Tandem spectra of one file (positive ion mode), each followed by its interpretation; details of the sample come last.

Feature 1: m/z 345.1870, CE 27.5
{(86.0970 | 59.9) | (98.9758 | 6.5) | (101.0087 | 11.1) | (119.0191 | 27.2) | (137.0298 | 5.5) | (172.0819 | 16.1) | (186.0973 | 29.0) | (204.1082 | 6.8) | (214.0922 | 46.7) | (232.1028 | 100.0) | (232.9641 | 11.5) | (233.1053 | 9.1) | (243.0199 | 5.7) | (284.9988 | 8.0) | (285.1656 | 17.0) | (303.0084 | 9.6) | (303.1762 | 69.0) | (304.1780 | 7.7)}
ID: Precursor loses C2H2O to 303.1762, C2H4O2 to 285.1656. Small ions: 86.0970 C5H12N+. Commonly read as 86.0970 (leucine or isoleucine immonium), though other structures fit.

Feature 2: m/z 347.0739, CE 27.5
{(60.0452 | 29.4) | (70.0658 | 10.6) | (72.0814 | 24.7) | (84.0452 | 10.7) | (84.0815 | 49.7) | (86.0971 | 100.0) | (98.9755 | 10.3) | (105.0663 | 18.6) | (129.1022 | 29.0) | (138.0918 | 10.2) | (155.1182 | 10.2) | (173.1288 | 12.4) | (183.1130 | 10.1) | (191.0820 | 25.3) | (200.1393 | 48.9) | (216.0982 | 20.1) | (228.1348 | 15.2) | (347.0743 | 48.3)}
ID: Small ions: 155.1182 C8H15N2O+, 138.0918 C8H12NO+, 129.1022 C6H13N2O+, 105.0663 C3H9N2O2+.

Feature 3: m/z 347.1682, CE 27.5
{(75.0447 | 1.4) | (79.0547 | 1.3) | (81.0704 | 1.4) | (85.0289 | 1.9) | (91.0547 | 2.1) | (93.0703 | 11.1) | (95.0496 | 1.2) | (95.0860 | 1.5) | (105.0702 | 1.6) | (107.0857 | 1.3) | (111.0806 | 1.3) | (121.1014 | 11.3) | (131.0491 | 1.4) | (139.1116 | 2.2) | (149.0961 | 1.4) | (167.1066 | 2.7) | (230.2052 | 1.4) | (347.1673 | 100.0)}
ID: Small ions: 149.0961 C10H13O+, 139.1116 C9H15O+, 121.1014 C9H13+, 111.0806 C7H11O+, 107.0857 C8H11+, 105.0702 C8H9+, 95.0860 C7H11+, 95.0496 C6H7O+, 93.0703 C7H9+, 91.0547 C7H7+, 85.0289 C4H5O2+, 81.0704 C6H9+, 79.0547 C6H7+. Commonly read as 91.0547 (benzyl or tropylium), though other structures fit.

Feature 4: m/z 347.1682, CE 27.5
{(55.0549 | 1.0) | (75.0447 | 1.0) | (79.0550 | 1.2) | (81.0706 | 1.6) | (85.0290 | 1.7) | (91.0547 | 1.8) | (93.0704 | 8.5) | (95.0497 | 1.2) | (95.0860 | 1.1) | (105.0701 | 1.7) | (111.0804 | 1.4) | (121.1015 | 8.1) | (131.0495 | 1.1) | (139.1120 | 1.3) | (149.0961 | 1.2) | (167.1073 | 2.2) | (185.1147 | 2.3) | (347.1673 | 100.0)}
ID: Precursor loses C6H10O5 to 185.1147. Small ions: 167.1073 C10H15O2+, 149.0961 C10H13O+, 139.1120 C9H15O+, 121.1015 C9H13+, 111.0804 C7H11O+, 105.0701 C8H9+, 95.0860 C7H11+, 95.0497 C6H7O+, 93.0704 C7H9+, 91.0547 C7H7+, 85.0290 C4H5O2+. Commonly read as 91.0547 (benzyl or tropylium), though other structures fit.

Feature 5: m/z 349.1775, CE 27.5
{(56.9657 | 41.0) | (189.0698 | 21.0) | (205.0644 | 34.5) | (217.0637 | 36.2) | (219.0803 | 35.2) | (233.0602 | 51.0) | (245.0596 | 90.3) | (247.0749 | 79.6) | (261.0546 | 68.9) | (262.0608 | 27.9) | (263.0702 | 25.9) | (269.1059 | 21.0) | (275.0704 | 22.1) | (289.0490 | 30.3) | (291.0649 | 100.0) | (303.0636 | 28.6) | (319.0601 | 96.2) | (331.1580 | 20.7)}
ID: Tentative composition C18H30KO4+. The call may need more than this one scan.

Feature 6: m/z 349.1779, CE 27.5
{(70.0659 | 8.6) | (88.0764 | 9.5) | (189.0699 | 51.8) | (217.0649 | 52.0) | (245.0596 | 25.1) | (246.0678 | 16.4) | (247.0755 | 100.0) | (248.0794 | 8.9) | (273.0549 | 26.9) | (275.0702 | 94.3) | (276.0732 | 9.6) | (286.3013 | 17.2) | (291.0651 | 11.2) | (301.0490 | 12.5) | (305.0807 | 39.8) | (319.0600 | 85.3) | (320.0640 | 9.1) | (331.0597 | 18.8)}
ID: No annotation.

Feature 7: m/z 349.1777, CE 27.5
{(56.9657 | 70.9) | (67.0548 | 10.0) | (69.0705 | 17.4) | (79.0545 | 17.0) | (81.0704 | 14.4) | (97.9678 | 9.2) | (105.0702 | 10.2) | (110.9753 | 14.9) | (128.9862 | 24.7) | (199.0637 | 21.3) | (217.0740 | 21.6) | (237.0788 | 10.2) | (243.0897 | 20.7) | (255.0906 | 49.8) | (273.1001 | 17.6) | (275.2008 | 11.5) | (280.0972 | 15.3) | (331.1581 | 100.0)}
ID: Reads as calcium adduct ion (CaC14H31NO6+). (p = 0.53).

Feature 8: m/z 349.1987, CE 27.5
{(67.0550 | 0.5) <C5H7+> | (93.0704 | 0.7) <C7H9+> | (105.0701 | 0.5) <C8H9+> | (145.1008 | 0.5) <C11H13+> | (251.1255 | 12.2) <C12H20NaO4+ (C6H10O lost)> | (349.1987 | 100.0) <C18H30NaO5+ precursor>}
ID: Tentative composition C18H30NaO5+. (p = 0.86).

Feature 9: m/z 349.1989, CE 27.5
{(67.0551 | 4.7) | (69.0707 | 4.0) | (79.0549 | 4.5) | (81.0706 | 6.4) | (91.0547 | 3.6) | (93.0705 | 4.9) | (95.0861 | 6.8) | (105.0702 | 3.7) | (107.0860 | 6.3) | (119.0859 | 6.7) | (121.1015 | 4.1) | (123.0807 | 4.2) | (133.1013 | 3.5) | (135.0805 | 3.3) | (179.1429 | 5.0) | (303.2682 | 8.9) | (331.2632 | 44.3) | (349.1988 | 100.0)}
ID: Small ions: 135.0805 C9H11O+, 133.1013 C10H13+, 123.0807 C8H11O+, 121.1015 C9H13+, 119.0859 C9H11+, 107.0860 C8H11+, 105.0702 C8H9+, 95.0861 C7H11+, 91.0547 C7H7+.

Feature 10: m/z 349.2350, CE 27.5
{(55.0550 | 0.7) <C4H7+> | (57.0707 | 0.9) <C4H9+> | (67.0550 | 1.0) <C5H7+> | (69.0707 | 1.7) <C5H9+> | (71.0864 | 0.7) <C5H11+> | (81.0705 | 2.1) <C6H9+> | (93.0706 | 1.3) <C7H9+> | (95.0863 | 1.4) <C7H11+> | (107.0861 | 1.1) <C8H11+> | (109.0651 | 2.4) <C7H9O+> | (113.0003 | 1.0) | (119.0862 | 0.8) <C9H11+> | (123.0806 | 5.0) <C8H11O+> | (165.1275 | 0.9) <C11H17O+> | (179.1432 | 6.3) <C12H19O+> | (289.2536 | 1.1) | (317.2473 | 5.5) | (349.2352 | 100.0) <C19H34NaO4+ precursor>}
ID: Tentative composition C19H34NaO4+. (p = 0.52).

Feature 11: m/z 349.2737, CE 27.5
{(55.0551 | 2.1) <C4H7+> | (57.0708 | 2.8) <C4H9+> | (67.0550 | 2.7) <C5H7+> | (69.0707 | 3.8) <C5H9+> | (79.0549 | 1.7) | (81.0705 | 4.2) <C6H9+> | (93.0704 | 1.9) | (95.0861 | 3.8) <C7H11+> | (107.0860 | 2.5) <C8H11+> | (109.0651 | 9.6) <C7H9O+> | (121.1014 | 1.6) | (123.0806 | 25.9) <C8H11O+> | (135.0806 | 2.8) <C9H11O+> | (179.1430 | 48.2) <C12H19O+> | (180.1466 | 1.8) | (293.2107 | 4.7) <C18H29O3+ (C4H8 lost)> | (331.2632 | 2.5) <C22H35O2+ (H2O lost)> | (349.2735 | 100.0) <C22H37O3+ precursor>}
ID: [M+H]+ of C22H36O3; a weak lead is 12,15-Epoxy-13,14-dimethyleicosa-10,12,14-trienoic acid, CCCCCc1oc(C=CCCCCCCCCC(=O)O)c(C)c1C or something close to it. (p = 0.55).
Structure candidates for C22H36O3 [M+H]+, most likely first: 12,15-Epoxy-13,14-dimethyleicosa-10,12,14-trienoic acid, CCCCCc1oc(C=CCCCCCCCCC(=O)O)c(C)c1C 55% | none of these 45%

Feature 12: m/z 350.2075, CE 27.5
{(56.0504 | 22.5) <C3H6N+> | (60.0452 | 9.7) <C2H6NO+> | (70.0659 | 21.0) <C4H8N+> | (72.0451 | 4.6) <C3H6NO+> | (72.0816 | 14.4) <C4H10N+> | (84.0814 | 31.8) <C5H10N+> | (86.0971 | 4.6) <C5H12N+> | (91.0548 | 20.0) <C7H7+> | (115.0869 | 5.3) <C5H11N2O+> | (116.0709 | 37.5) <C5H10NO2+> | (120.0811 | 6.1) <C8H10N+> | (126.0916 | 30.5) <C7H12NO+> | (131.0494 | 7.6) <C9H7O+> | (158.0967 | 5.0) <C11H12N+> | (160.1121 | 100.0) <C11H14N+> | (185.1285 | 12.5) <C9H17N2O2+> | (290.1859 | 7.6) <C16H24N3O2+ (C2H4O2 lost)> | (350.2074 | 80.1) <C18H28N3O4+ precursor>}
ID: Likely formula C18H27N3O4 ([M+H]+, ion C18H28N3O4+). (p = 0.75).

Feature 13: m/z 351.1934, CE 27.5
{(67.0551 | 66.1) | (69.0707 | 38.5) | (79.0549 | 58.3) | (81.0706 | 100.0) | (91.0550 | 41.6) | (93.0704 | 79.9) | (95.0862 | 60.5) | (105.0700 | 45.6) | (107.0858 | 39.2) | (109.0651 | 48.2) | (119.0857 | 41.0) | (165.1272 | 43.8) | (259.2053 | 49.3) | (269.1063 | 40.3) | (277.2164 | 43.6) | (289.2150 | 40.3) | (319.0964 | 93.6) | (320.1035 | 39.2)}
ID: Small ions: 165.1272 C11H17O+, 119.0857 C9H11+, 109.0651 C7H9O+, 107.0858 C8H11+, 105.0700 C8H9+, 93.0704 C7H9+.

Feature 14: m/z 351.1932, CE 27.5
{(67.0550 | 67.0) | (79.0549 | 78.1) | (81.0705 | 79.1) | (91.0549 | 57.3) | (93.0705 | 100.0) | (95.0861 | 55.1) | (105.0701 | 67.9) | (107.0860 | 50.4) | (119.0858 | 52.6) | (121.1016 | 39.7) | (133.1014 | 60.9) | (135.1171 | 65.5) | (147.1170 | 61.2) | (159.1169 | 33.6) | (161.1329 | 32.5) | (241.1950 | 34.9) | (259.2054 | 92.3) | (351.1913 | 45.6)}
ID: Small ions: 161.1329 C12H17+, 159.1169 C12H15+, 147.1170 C11H15+, 135.1171 C10H15+, 133.1014 C10H13+, 121.1016 C9H13+, 119.0858 C9H11+, 107.0860 C8H11+, 105.0701 C8H9+, 95.0861 C7H11+, 81.0705 C6H9+.

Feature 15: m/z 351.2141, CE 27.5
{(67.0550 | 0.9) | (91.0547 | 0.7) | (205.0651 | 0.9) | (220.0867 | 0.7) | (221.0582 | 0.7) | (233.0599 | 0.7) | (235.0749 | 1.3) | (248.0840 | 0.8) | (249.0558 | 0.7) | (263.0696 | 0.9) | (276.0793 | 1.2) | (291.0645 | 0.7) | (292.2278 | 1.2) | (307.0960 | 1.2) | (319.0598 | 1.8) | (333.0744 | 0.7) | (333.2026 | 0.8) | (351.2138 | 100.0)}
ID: Tentative composition C18H32NaO5+. The call may need more than this one scan.

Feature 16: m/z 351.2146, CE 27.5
{(55.0551 | 4.3) <C4H7+> | (56.9657 | 7.9) | (67.0551 | 9.5) <C5H7+> | (71.0863 | 5.2) <C5H11+> | (79.0551 | 7.4) <C6H7+> | (81.0706 | 7.9) <C6H9+> | (91.0548 | 5.7) <C7H7+> | (93.0704 | 8.0) <C7H9+> | (95.0859 | 5.0) <C7H11+> | (99.0811 | 3.8) <C6H11O+> | (105.0702 | 5.0) <C8H9+> | (107.0859 | 5.0) <C8H11+> | (263.1322 | 8.3) | (277.2167 | 5.8) <C18H29O2+ (H3NaO3 lost)> | (281.1426 | 20.6) | (292.2267 | 5.6) | (333.1733 | 3.8) | (351.2145 | 100.0) <C18H32NaO5+ precursor>}
ID: Tentative composition C18H32NaO5+. The call may need more than this one scan. (p = 0.55).

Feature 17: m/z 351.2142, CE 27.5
{(67.0550 | 11.2) <C5H7+> | (79.0550 | 12.2) <C6H7+> | (81.0706 | 12.3) <C6H9+> | (91.0548 | 11.7) <C7H7+> | (93.0704 | 18.2) <C7H9+> | (95.0861 | 9.6) <C7H11+> | (105.0702 | 14.9) <C8H9+> | (107.0859 | 10.3) <C8H11+> | (119.0859 | 12.7) <C9H11+> | (121.1016 | 8.3) <C9H13+> | (133.1013 | 11.2) <C10H13+> | (135.1168 | 7.5) <C10H15+> | (145.1013 | 5.7) <C11H13+> | (147.1169 | 10.2) <C11H15+> | (161.1324 | 8.1) <C12H17+> | (241.1952 | 6.0) | (259.2059 | 22.6) <C18H27O+ (H5NaO4 lost)> | (351.2142 | 100.0) <C18H32NaO5+ precursor>}
ID: Tentative composition C18H32NaO5+. The call may need more than this one scan. (p = 0.62).

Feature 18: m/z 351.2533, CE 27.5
{(67.0551 | 59.5) <C5H7+> | (79.0550 | 65.3) <C6H7+> | (81.0706 | 89.3) <C6H9+> | (91.0549 | 46.8) <C7H7+> | (93.0705 | 94.8) <C7H9+> | (95.0860 | 46.9) <C7H11+> | (105.0704 | 51.0) <C8H9+> | (107.0860 | 50.3) <C8H11+> | (119.0858 | 46.6) <C9H11+> | (121.1016 | 44.3) <C9H13+> | (133.1013 | 44.9) <C10H13+> | (135.1171 | 40.5) <C10H15+> | (137.0599 | 100.0) <C8H9O2+> | (147.1170 | 36.6) <C11H15+> | (241.1953 | 30.5) <C18H25+> | (259.2058 | 80.1) <C18H27O+ (C3H8O3 lost)> | (277.1800 | 36.5) <C17H25O3+ (C4H10O lost)> | (351.2534 | 70.8) <C21H35O4+ precursor>}
ID: Tentatively the lipid MG 18:4 (C21H34O4, [M+H]+). (p = 0.52).

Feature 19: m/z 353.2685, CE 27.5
{(55.0551 | 16.5) <C4H7+> | (67.0550 | 100.0) <C5H7+> | (79.0549 | 45.1) <C6H7+> | (81.0705 | 99.2) <C6H9+> | (91.0548 | 24.1) <C7H7+> | (93.0704 | 57.4) <C7H9+> | (95.0860 | 74.0) <C7H11+> | (107.0859 | 35.3) <C8H11+> | (109.1015 | 37.5) <C8H13+> | (121.1014 | 33.1) <C9H13+> | (123.1170 | 21.6) <C9H15+> | (131.0857 | 18.7) <C10H11+> | (135.1169 | 22.6) <C10H15+> | (145.1013 | 15.8) <C11H13+> | (149.1327 | 18.2) <C11H17+> | (243.2104 | 23.1) <C18H27+> | (261.2213 | 93.1) <C18H29O+ (C3H8O3 lost)> | (353.2686 | 34.7) <C21H37O4+ precursor>}
ID: Tentatively the lipid MG 18:3 (C21H36O4, [M+H]+). (p = 0.57).

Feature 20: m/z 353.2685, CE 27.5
{(67.0550 | 82.6) <C5H7+> | (79.0549 | 45.0) <C6H7+> | (81.0705 | 90.1) <C6H9+> | (91.0547 | 24.1) <C7H7+> | (93.0704 | 58.7) <C7H9+> | (95.0860 | 69.1) <C7H11+> | (105.0702 | 16.3) <C8H9+> | (107.0859 | 35.6) <C8H11+> | (109.1015 | 34.7) <C8H13+> | (121.1015 | 29.8) <C9H13+> | (123.1170 | 19.8) <C9H15+> | (131.0856 | 21.1) <C10H11+> | (135.1169 | 26.9) <C10H15+> | (149.1327 | 20.7) <C11H17+> | (173.1324 | 15.1) <C13H17+> | (243.2109 | 20.1) <C18H27+> | (261.2212 | 100.0) <C18H29O+ (C3H8O3 lost)> | (353.2685 | 31.6) <C21H37O4+ precursor>}
ID: Tentatively the lipid MG 18:3 (C21H36O4, [M+H]+). (p = 0.57).

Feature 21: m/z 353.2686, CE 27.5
{(67.0550 | 93.1) <C5H7+> | (79.0549 | 58.1) <C6H7+> | (81.0705 | 95.9) <C6H9+> | (91.0547 | 32.7) <C7H7+> | (93.0704 | 78.6) <C7H9+> | (95.0860 | 76.3) <C7H11+> | (105.0702 | 21.7) <C8H9+> | (107.0858 | 47.0) <C8H11+> | (109.1015 | 27.8) <C8H13+> | (121.1014 | 37.2) <C9H13+> | (131.0856 | 29.3) <C10H11+> | (135.1168 | 26.7) <C10H15+> | (145.1011 | 19.1) <C11H13+> | (149.1324 | 23.7) <C11H17+> | (163.1480 | 19.2) <C12H19+> | (173.1325 | 16.2) <C13H17+> | (243.2107 | 35.8) <C18H27+> | (261.2212 | 100.0) <C18H29O+ (C3H8O3 lost)>}
ID: Tentatively the lipid MG 18:3 (C21H36O4, [M+H]+). (p = 0.57).

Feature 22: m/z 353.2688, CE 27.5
{(67.0551 | 91.3) <C5H7+> | (79.0549 | 40.4) <C6H7+> | (81.0706 | 96.2) <C6H9+> | (91.0547 | 17.9) <C7H7+> | (93.0705 | 53.8) <C7H9+> | (95.0861 | 74.3) <C7H11+> | (107.0860 | 32.6) <C8H11+> | (109.1016 | 37.0) <C8H13+> | (119.0859 | 14.3) <C9H11+> | (121.1016 | 30.6) <C9H13+> | (123.1172 | 21.8) <C9H15+> | (131.0858 | 18.0) <C10H11+> | (135.1170 | 23.4) <C10H15+> | (149.1325 | 19.2) <C11H17+> | (159.1169 | 14.3) <C12H15+> | (243.2111 | 24.0) <C18H27+> | (261.2215 | 100.0) <C18H29O+ (C3H8O3 lost)> | (353.2690 | 36.2) <C21H37O4+ precursor>}
ID: Tentatively the lipid MG 18:3 (C21H36O4, [M+H]+). (p = 0.57).

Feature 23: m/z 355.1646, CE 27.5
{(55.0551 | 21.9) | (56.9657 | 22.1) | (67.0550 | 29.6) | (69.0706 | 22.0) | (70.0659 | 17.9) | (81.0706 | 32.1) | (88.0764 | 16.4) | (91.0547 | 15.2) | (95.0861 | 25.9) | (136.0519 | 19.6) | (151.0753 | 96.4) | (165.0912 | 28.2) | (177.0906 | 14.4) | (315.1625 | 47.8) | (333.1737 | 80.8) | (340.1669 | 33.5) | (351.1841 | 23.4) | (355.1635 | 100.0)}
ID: Small ions: 165.0912 C10H13O2+, 95.0861 C7H11+, 91.0547 C7H7+. Commonly read as 91.0547 (benzyl or tropylium), though other structures fit.

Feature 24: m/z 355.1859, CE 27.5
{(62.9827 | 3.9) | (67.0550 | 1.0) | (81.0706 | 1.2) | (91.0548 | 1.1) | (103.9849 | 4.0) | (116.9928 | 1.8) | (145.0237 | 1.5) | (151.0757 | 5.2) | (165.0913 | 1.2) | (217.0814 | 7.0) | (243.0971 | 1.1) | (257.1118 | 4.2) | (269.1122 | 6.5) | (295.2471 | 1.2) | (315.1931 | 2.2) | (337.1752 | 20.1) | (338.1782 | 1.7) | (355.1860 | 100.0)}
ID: Precursor loses H2O to 337.1752. Small ions: 165.0913 C10H13O2+, 151.0757 C9H11O2+, 91.0548 C7H7+.

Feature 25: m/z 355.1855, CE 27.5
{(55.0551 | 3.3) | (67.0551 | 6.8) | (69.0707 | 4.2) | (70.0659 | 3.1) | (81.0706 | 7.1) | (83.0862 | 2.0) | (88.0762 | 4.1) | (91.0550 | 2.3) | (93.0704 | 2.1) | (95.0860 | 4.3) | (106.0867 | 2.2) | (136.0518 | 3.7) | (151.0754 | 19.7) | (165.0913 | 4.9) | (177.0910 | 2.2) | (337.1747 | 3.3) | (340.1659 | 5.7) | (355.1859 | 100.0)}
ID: Precursor loses H2O to 337.1747. Small ions: 165.0913 C10H13O2+, 106.0867 C4H12NO2+, 95.0860 C7H11+, 93.0704 C7H9+, 88.0762 C4H10NO+.

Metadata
Organism listed for the study: Rostellularia procumbens
Mass spectrometer: Q Exactive
Project: Reference metabolome of Rostellularia procumbens, several tissues, redundant spectra removed
